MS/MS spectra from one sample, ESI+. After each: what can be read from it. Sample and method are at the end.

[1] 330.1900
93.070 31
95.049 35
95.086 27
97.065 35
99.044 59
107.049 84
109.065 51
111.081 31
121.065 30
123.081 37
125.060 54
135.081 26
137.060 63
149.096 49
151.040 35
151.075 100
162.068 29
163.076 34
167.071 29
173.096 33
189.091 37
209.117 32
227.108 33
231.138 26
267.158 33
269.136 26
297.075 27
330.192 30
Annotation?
C16H28NO6+; most likely C16H24O6 as [M+NH4]+. No structure assigned. RT = 1.8 min.
Annotated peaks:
  93.070 = C7H9+
  95.049 = C6H7O+
  95.086 = C7H11+
  97.065 = C6H9O+
  99.044 = C5H7O2+
  107.049 = C7H7O+
  109.065 = C7H9O+
  111.081 = C7H11O+
  121.065 = C8H9O+
  125.060 = C7H9O2+
  135.081 = C9H11O+
  137.060 = C8H9O2+
  149.096 = C10H13O+
  151.040 = C8H7O3+
  151.075 = C9H11O2+
  162.068 = C10H10O2+•
  163.076 = C10H11O2+
  167.071 = C9H11O3+
  173.096 = C12H13O+
  209.117 = C12H17O3+
  227.108 = C15H15O2+
  231.138 = C15H19O2+
  267.158 = C15H23O4+
  330.192 = C16H28NO6+ precursor
Possible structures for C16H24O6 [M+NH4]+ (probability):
  CC(C)(O)C1CC23OC2C2OC(C)(C)C(O)CC24OC4C3O1 0.12
  something else 0.88

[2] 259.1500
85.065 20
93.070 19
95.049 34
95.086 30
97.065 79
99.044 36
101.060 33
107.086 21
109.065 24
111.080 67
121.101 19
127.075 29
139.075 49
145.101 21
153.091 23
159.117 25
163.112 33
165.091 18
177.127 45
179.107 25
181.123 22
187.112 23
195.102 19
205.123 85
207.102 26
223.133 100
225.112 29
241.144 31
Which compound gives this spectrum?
Small ions: 159.117 C12H15+, 145.101 C11H13+, 107.086 C8H11+, 95.086 C7H11+, 93.070 C7H9+. Formula: undetermined. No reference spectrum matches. RT = 1.8 min

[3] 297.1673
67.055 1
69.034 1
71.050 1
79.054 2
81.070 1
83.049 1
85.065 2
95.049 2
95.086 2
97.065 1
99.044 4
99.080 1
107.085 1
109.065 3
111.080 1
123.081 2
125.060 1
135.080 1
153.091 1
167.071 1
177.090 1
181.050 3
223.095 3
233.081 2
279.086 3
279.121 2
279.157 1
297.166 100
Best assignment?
Neutral losses: H2O to 279.157. Small ions: 107.085 C8H11+, 95.086 C7H11+, 81.070 C6H9+, 79.054 C6H7+, 67.055 C5H7+. Formula: undetermined. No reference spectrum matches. RT = 1.8 min

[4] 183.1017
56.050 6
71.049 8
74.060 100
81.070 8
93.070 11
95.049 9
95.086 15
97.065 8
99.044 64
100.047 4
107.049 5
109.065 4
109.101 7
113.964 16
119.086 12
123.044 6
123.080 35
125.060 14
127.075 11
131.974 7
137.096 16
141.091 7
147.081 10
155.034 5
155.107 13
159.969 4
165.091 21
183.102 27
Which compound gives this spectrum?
C10H15O3+; most likely C10H14O3 as [M+H]+. No structure assigned. RT = 1.8 min.
Annotated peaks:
  71.049 = C4H7O+
  81.070 = C6H9+
  93.070 = C7H9+
  95.049 = C6H7O+
  95.086 = C7H11+
  97.065 = C6H9O+
  99.044 = C5H7O2+
  107.049 = C7H7O+
  109.065 = C7H9O+
  109.101 = C8H13+
  119.086 = C9H11+
  123.044 = C7H7O2+
  125.060 = C7H9O2+
  127.075 = C7H11O2+
  137.096 = C9H13O+
  141.091 = C8H13O2+
  147.081 = C10H11O+
  155.107 = C9H15O2+
  165.091 = C10H13O2+
  183.102 = C10H15O3+ precursor

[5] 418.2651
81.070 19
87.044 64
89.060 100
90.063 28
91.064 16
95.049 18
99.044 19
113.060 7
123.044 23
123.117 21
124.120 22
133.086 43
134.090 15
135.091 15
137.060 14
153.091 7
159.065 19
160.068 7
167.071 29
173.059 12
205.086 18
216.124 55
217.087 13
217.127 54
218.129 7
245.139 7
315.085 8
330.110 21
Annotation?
Ion formula probably C17H40NO10+. This scan alone may not settle the call. RT = 1.9 min.
Annotated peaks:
  81.070 = C6H9+
  87.044 = C4H7O2+
  89.060 = C4H9O2+
  95.049 = C6H7O+
  99.044 = C5H7O2+
  113.060 = C6H9O2+
  123.044 = C7H7O2+
  123.117 = C9H15+
  133.086 = C6H13O3+
  137.060 = C8H9O2+
  153.091 = C9H13O2+
  159.065 = C7H11O4+
  167.071 = C9H11O3+
  205.086 = C12H13O3+
  216.124 = C10H18NO4+
  217.087 = C13H13O3+

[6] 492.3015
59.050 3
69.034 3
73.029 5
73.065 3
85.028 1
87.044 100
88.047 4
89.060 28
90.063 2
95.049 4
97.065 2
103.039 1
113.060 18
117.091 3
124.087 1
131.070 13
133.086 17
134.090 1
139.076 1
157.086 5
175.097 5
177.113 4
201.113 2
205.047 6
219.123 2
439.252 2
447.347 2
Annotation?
[M+NH4]+ of C20H42O12; a weak lead is OCCOCCOCCOCCOCCOOCCOCCOCCOCCOCCO or something close to it. Likely class: Organooxygen compounds. RT = 1.9 min.
Annotated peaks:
  73.029 = C3H5O2+
  87.044 = C4H7O2+
  89.060 = C4H9O2+
  95.049 = C6H7O+
  113.060 = C6H9O2+
  131.070 = C6H11O3+
  133.086 = C6H13O3+
  157.086 = C8H13O3+
  175.097 = C8H15O4+
Possible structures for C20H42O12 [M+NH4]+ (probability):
  OCCOCCOCCOCCOCCOOCCOCCOCCOCCOCCO 0.20
  something else 0.80

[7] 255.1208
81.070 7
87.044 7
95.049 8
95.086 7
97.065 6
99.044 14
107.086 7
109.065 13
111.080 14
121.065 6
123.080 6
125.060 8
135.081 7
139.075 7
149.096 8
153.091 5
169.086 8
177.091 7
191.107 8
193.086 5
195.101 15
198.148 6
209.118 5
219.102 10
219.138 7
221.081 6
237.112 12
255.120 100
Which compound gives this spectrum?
Neutral losses: C2H4O2 to 195.101. Tentative formulas, best first: C13H19O5+, score 0.82. Top candidate: [M+H]+ of C13H18O5. If C13H19O5+: fragment formulas: 237.112 C13H17O4+, 221.081 C12H13O4+, 219.102 C13H15O3+, 209.118 C12H17O3+, 195.101 C11H15O3+, 193.086 C11H13O3+, 191.107 C12H15O2+, 177.091 C11H13O2+, 169.086 C9H13O3+, 153.091 C9H13O2+, 149.096 C10H13O+, 139.075 C8H11O2+, 135.081 C9H11O+, 125.060 C7H9O2+, 121.065 C8H9O+, 111.080 C7H11O+, 109.065 C7H9O+, 107.086 C8H11+, 99.044 C5H7O2+, 97.065 C6H9O+, 95.086 C7H11+, 95.049 C6H7O+, 87.044 C4H7O2+, 81.070 C6H9+. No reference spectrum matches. RT = 1.9 min

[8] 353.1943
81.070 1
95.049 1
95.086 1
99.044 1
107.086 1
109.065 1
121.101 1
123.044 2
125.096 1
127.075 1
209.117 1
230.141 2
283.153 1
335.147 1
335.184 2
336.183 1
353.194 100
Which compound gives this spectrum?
Ion formula probably C17H30NaO6+. This scan alone may not settle the call. RT = 1.9 min.
Annotated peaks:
  81.070 = C6H9+
  95.049 = C6H7O+
  95.086 = C7H11+
  99.044 = C5H7O2+
  107.086 = C8H11+
  109.065 = C7H9O+
  123.044 = C7H7O2+
  127.075 = C7H11O2+
  209.117 = C12H17O3+
  335.184 = C17H28NaO5+
  353.194 = C17H30NaO6+ precursor

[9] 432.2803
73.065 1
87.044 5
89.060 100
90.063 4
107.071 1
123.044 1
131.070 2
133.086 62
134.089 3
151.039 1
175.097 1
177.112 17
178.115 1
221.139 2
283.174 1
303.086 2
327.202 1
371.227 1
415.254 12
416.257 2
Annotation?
Likely Nonaethylene glycol, OCCOCCOCCOCCOCCOCCOCCOCCOCCO (C18H38O10, [M+NH4]+). Likely class: Organooxygen compounds. RT = 1.9 min.
Annotated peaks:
  87.044 = C4H7O2+
  89.060 = C4H9O2+ (piece *CCOCCO)
  133.086 = C6H13O3+ (piece *CCOCCOCCO)
  177.112 = C8H17O4+ (piece *CCOCCOCCOCCO)
  415.254 = C18H39O10+
Possible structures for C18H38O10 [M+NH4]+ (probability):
  Nonaethylene glycol, OCCOCCOCCOCCOCCOCCOCCOCCOCCO 0.88
  something else 0.12

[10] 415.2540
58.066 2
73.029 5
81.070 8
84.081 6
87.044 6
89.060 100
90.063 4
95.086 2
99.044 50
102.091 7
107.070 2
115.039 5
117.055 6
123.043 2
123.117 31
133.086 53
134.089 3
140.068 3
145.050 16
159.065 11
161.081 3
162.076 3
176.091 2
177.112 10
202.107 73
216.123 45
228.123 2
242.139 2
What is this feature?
Likely Nonaethylene glycol, OCCOCCOCCOCCOCCOCCOCCOCCOCCO (C18H38O10, [M+H]+). RT = 1.9 min.
Annotated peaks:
  73.029 = C3H5O2+
  81.070 = C6H9+
  87.044 = C4H7O2+
  89.060 = C4H9O2+ (piece *CCOCCO)
  99.044 = C5H7O2+
  115.039 = C5H7O3+
  117.055 = C5H9O3+
  123.117 = C9H15+
  133.086 = C6H13O3+ (piece *CCOCCOCCO)
  145.050 = C6H9O4+
  159.065 = C7H11O4+
  177.112 = C8H17O4+ (piece *CCOCCOCCOCCO)
Possible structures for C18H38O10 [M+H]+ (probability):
  Nonaethylene glycol, OCCOCCOCCOCCOCCOCCOCCOCCOCCO 0.75
  something else 0.25

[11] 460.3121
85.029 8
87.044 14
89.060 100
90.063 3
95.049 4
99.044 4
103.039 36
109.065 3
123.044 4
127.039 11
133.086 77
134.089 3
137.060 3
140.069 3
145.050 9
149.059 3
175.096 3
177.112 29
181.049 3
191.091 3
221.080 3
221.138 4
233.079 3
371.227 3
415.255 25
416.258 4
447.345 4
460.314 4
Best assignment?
[M+NH4]+ of C20H42O10; best candidate, uncertain: PEG-10EO, CCOCCOCCOCCOCCOCCOCCOCCOCCOCCO. Likely class: Organooxygen compounds. RT = 1.9 min.
Annotated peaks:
  85.029 = C4H5O2+
  87.044 = C4H7O2+
  89.060 = C4H9O2+
  95.049 = C6H7O+
  99.044 = C5H7O2+
  103.039 = C4H7O3+
  123.044 = C7H7O2+
  127.039 = C6H7O3+
  133.086 = C6H13O3+
  145.050 = C6H9O4+
  177.112 = C8H17O4+
  221.138 = C10H21O5+
  415.255 = C18H39O10+
  460.314 = C20H46NO10+ precursor
Possible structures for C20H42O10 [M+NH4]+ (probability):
  PEG-10EO, CCOCCOCCOCCOCCOCCOCCOCCOCCOCCO 0.52
  something else 0.48

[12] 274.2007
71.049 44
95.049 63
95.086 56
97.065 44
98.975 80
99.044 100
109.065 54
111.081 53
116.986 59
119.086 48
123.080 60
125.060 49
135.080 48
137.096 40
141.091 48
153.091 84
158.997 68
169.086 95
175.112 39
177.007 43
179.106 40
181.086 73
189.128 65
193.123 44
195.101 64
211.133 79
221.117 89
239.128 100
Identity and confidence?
Ion formula probably C14H28NO4+. RT = 1.9 min.
Annotated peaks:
  71.049 = C4H7O+
  95.049 = C6H7O+
  95.086 = C7H11+
  97.065 = C6H9O+
  99.044 = C5H7O2+
  109.065 = C7H9O+
  111.081 = C7H11O+
  119.086 = C9H11+
  125.060 = C7H9O2+
  135.080 = C9H11O+
  137.096 = C9H13O+
  141.091 = C8H13O2+
  175.112 = C12H15O+
  179.106 = C11H15O2+
  189.128 = C13H17O+
  193.123 = C12H17O2+
  211.133 = C12H19O3+

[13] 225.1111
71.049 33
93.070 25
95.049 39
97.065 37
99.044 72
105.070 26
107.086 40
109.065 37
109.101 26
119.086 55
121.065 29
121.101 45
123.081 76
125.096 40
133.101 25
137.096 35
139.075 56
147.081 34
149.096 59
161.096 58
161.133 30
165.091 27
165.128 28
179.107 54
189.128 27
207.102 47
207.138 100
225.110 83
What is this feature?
Neutral losses: H2O to 207.102, CH2O2 to 179.107, C2H4O2 to 165.091, CH2O2 + H2O to 161.096. Small ions: 133.101 C10H13+, 119.086 C9H11+, 109.101 C8H13+, 107.086 C8H11+, 105.070 C8H9+, 93.070 C7H9+. Formula: undetermined. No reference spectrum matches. RT = 1.9 min

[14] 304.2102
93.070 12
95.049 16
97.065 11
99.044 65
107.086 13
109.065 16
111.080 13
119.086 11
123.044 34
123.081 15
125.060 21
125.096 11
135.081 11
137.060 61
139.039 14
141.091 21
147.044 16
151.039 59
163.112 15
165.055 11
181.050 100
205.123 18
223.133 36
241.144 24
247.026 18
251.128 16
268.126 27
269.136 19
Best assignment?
Small ions: 119.086 C9H11+, 107.086 C8H11+, 93.070 C7H9+. Formula: undetermined. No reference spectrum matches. RT = 1.9 min

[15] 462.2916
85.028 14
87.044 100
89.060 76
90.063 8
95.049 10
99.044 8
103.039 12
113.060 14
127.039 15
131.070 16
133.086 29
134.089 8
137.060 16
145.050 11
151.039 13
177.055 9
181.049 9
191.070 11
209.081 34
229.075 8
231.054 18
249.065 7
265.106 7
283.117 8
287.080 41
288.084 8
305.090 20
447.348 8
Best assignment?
C19H44NO11+; most likely C19H40O11 as [M+NH4]+. No structure assigned. This scan alone may not settle the call. RT = 1.9 min.
Annotated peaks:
  85.028 = C4H5O2+
  87.044 = C4H7O2+
  89.060 = C4H9O2+
  95.049 = C6H7O+
  99.044 = C5H7O2+
  103.039 = C4H7O3+
  113.060 = C6H9O2+
  127.039 = C6H7O3+
  131.070 = C6H11O3+
  133.086 = C6H13O3+
  137.060 = C8H9O2+
  145.050 = C6H9O4+
  151.039 = C8H7O3+
  177.055 = C10H9O3+
  181.049 = C9H9O4+
  191.070 = C11H11O3+
  209.081 = C11H13O4+
Possible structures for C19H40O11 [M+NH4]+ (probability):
  COC(O)COCCOCCOCCOCCOCCOCCOCCOCCO 0.33
  OCCOCCOCCOCCOCCOCCOCCOCCOCCOCO 0.11
  something else 0.56

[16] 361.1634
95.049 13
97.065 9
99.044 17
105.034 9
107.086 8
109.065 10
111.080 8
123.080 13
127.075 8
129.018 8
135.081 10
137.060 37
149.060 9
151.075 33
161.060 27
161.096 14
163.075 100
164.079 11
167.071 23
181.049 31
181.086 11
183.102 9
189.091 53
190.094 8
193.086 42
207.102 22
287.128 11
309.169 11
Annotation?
Composition C20H25O6+; not identified further. This scan alone may not settle the call. RT = 1.9 min.
Annotated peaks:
  95.049 = C6H7O+
  97.065 = C6H9O+
  99.044 = C5H7O2+
  105.034 = C7H5O+
  107.086 = C8H11+
  109.065 = C7H9O+
  111.080 = C7H11O+
  127.075 = C7H11O2+
  129.018 = C5H5O4+
  135.081 = C9H11O+
  137.060 = C8H9O2+
  149.060 = C9H9O2+
  151.075 = C9H11O2+
  161.060 = C10H9O2+
  161.096 = C11H13O+
  163.075 = C10H11O2+
  167.071 = C9H11O3+
  181.049 = C9H9O4+
  181.086 = C10H13O3+
  183.102 = C10H15O3+
  189.091 = C12H13O2+
  193.086 = C11H13O3+
  207.102 = C12H15O3+
  287.128 = C17H19O4+

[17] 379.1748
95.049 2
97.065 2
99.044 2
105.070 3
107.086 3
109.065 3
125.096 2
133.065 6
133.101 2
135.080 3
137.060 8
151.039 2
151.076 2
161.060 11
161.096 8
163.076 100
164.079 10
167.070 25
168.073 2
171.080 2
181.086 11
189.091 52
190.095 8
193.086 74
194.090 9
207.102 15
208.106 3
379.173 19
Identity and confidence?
Ion formula probably C20H27O7+. Another ion of the same compound would help confirm this. RT = 1.9 min.
Annotated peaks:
  133.065 = C9H9O+
  137.060 = C8H9O2+
  161.060 = C10H9O2+
  161.096 = C11H13O+
  163.076 = C10H11O2+
  167.070 = C9H11O3+
  181.086 = C10H13O3+
  189.091 = C12H13O2+
  193.086 = C11H13O3+
  207.102 = C12H15O3+
  379.173 = C20H27O7+ precursor

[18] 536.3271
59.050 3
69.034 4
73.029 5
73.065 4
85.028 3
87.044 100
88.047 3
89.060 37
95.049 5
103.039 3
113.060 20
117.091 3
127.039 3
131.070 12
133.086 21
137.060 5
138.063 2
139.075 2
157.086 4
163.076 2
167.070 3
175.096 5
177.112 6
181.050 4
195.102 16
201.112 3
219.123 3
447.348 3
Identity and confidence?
C22H50NO13+; most likely C22H46O13 as [M+NH4]+. No structure assigned. RT = 1.9 min.
Annotated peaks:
  73.029 = C3H5O2+
  87.044 = C4H7O2+
  89.060 = C4H9O2+
  95.049 = C6H7O+
  113.060 = C6H9O2+
  131.070 = C6H11O3+
  133.086 = C6H13O3+
  137.060 = C8H9O2+
  175.096 = C8H15O4+
  177.112 = C8H17O4+
  195.102 = C11H15O3+

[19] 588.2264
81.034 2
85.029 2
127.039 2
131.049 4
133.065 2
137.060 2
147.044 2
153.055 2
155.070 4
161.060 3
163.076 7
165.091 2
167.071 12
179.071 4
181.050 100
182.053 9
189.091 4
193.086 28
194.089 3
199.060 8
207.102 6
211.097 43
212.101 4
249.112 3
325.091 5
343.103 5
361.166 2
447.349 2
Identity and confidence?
C26H38NO14+; most likely C26H34O14 as [M+NH4]+. No structure assigned. RT = 1.9 min.
Annotated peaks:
  163.076 = C10H11O2+
  167.071 = C9H11O3+
  179.071 = C10H11O3+
  181.050 = C9H9O4+
  189.091 = C12H13O2+
  193.086 = C11H13O3+
  199.060 = C9H11O5+
  207.102 = C12H15O3+
  211.097 = C11H15O4+
  325.091 = C15H17O8+
  343.103 = C15H19O9+

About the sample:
Organism or sample type: Homo sapiens
Acquired on: Q Exactive
Time: day 0
Material: arm skin swab
Extract: ethanol-water (9:1)
Method: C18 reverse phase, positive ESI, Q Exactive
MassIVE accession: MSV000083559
